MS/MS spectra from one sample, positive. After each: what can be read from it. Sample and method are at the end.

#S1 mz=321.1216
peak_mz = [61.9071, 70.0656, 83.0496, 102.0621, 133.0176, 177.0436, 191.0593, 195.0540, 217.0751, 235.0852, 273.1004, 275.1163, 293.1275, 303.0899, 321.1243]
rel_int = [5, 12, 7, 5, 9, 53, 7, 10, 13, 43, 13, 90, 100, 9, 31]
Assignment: Mass differences fit CO to 293.1275, CH2O2 to 275.1163. Low-mass fragments fit 83.0496 C5H7O+, 70.0656 C4H8N+. Eluted at 155 s.

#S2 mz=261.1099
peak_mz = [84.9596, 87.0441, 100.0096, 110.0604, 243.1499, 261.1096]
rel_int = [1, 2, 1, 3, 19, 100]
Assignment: Ion formula C13H18NaO4+; adduct and structure open. This ion alone may not settle the call. Eluted at 176 s.

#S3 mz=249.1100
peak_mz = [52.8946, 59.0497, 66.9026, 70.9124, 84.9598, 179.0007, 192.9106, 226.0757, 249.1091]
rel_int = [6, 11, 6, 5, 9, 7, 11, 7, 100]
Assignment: Ion formula probably C12H18NaO4+. This ion alone may not settle the call. Eluted at 211 s.

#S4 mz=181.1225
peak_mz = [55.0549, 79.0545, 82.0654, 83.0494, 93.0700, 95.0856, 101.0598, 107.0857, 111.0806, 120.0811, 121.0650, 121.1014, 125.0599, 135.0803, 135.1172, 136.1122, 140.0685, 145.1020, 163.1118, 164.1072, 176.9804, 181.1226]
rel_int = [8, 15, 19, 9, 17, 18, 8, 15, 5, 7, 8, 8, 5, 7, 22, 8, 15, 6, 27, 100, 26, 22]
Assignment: Ion C11H17O2+, likely [M+H]+ of C11H16O2; structure open. Some main peaks are unassigned, so the spectrum may be mixed. Eluted at 234 s.

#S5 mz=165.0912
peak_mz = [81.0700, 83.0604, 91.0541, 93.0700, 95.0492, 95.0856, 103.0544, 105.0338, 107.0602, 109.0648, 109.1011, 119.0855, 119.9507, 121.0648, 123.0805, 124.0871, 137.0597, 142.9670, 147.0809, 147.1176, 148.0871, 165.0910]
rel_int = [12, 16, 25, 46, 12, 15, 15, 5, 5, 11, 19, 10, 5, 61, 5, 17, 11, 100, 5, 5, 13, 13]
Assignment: Ion formula C10H13O2+; adduct and structure open. Confidence 1.00. Eluted at 265 s.
Fragment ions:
- m/z 165.0910 C10H13O2+ precursor
- m/z 147.0809 C10H11O+ (H2O lost)
- m/z 137.0597 C8H9O2+ (C2H4 lost)
- m/z 123.0805 C8H11O+ (C2H2O lost)
- m/z 121.0648 C8H9O+ (C2H4O lost)
- m/z 119.0855 C9H11+ (CH2O2 lost)
- m/z 109.1011 C8H13+ (C2O2 lost)
- m/z 109.0648 C7H9O+ (C3H4O lost)
- m/z 105.0338 C7H5O+ (C3H8O lost)
- m/z 103.0544 C8H7+ (C2H6O2 lost)
- m/z 95.0856 C7H11+ (C3H2O2 lost)
- m/z 95.0492 C6H7O+ (C4H6O lost)
- m/z 93.0700 C7H9+ (C3H4O2 lost)
- m/z 91.0541 C7H7+ (C3H6O2 lost)
- m/z 81.0700 C6H9+ (C4H4O2 lost)

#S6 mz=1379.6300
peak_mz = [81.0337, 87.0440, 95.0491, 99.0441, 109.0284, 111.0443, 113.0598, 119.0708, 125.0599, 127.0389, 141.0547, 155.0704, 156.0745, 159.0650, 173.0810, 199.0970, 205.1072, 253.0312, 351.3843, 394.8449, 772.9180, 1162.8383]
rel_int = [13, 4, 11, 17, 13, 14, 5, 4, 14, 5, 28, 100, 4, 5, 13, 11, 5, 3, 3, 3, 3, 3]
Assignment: Low-mass fragments fit 173.0810 C8H13O4+, 155.0704 C8H11O3+, 141.0547 C7H9O3+, 127.0389 C6H7O3+, 125.0599 C7H9O2+, 111.0443 C6H7O2+, 109.0284 C6H5O2+, 99.0441 C5H7O2+, 95.0491 C6H7O+, 81.0337 C5H5O+. Eluted at 295 s.

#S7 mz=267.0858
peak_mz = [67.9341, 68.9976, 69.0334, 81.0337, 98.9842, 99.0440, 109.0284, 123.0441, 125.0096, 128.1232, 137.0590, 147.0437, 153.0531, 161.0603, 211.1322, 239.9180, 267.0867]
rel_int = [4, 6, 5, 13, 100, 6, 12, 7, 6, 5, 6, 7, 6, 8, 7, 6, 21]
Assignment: Low-mass fragments fit 123.0441 C7H7O2+, 109.0284 C6H5O2+, 99.0440 C5H7O2+, 81.0337 C5H5O+, 69.0334 C4H5O+. Eluted at 372 s.

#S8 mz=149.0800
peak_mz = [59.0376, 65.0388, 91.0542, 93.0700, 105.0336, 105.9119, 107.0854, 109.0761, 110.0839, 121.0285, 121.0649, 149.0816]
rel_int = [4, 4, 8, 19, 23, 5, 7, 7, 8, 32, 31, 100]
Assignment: Unknown. Eluted at 386 s.

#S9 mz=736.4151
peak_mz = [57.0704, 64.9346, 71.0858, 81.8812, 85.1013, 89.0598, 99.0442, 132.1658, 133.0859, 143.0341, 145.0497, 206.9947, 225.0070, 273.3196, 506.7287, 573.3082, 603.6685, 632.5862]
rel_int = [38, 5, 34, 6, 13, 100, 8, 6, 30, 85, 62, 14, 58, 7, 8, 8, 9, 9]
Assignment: Low-mass fragments fit 145.0497 C6H9O4+, 143.0341 C6H7O4+, 133.0859 C6H13O3+, 99.0442 C5H7O2+, 89.0598 C4H9O2+, 85.1013 C6H13+, 71.0858 C5H11+, 57.0704 C4H9+. Commonly read as 133.0859 (polyethylene glycol unit), 89.0598 (polyethylene glycol unit), though other structures fit. Eluted at 393 s.

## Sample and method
Organism: Homo sapiens
Mass spectrometer: Q Exactive
Run details: material: saliva; extract: 80% methanol; time: 12:00 h
Data set: SEED - Saliva Dataset
MassIVE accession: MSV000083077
